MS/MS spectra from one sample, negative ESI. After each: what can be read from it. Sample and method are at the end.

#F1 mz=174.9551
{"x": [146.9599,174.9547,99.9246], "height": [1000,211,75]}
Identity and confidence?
Likely inorganic or metal-containing ion. Elutes at 17.0 min. Collision energy 21.5.

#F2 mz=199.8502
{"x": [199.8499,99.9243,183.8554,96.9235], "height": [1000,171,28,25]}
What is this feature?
Likely inorganic or metal-containing ion. A better scan would help confirm this. Elutes at 17.0 min. Collision energy 21.5.

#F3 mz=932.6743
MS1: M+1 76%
{"x": [714.5076,279.2327,255.2329,452.2784], "height": [1000,464,160,46], "assignment": ["C39H73NO8P-","C18H31O2-","C16H31O2-","C21H43NO7P-"]}
Best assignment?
Ion formula probably C54H95NO9P-. Elutes at 16.9 min. Collision energy 21.5.

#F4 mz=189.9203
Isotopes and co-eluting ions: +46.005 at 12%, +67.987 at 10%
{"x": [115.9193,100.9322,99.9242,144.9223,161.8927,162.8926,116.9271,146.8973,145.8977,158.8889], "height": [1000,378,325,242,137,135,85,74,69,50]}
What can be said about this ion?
Likely inorganic or metal-containing ion. Elutes at 16.9 min. Collision energy 21.5.

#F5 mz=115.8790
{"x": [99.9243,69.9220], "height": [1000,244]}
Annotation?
Likely inorganic or metal-containing ion. A better scan would help confirm this. The spectrum may be mixed. Elutes at 16.9 min. Collision energy 21.5.

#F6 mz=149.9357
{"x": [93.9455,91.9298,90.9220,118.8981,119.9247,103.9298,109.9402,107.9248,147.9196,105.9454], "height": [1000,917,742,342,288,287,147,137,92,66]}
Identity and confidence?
Likely inorganic or metal-containing ion. Elutes at 17.0 min. Collision energy 21.5.

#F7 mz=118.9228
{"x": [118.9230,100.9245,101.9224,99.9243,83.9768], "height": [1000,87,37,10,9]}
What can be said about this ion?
Likely inorganic or metal-containing ion. The spectrum may be mixed. Elutes at 17.0 min. Collision energy 21.5.

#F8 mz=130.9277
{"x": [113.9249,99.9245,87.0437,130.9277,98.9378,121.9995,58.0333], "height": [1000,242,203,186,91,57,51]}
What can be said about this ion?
Likely inorganic or metal-containing ion. Elutes at 17.0 min. Collision energy 21.5.

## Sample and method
Source: Solanum lycopersicum
Mass spectrometer: Thermo Q Exactive Plus Orbitrap
Treatment: control (no waterlogging)
Strain: Moneymaker
Material: roots
Extract: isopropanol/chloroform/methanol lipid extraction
Method: C30 reversed phase, negative mode
This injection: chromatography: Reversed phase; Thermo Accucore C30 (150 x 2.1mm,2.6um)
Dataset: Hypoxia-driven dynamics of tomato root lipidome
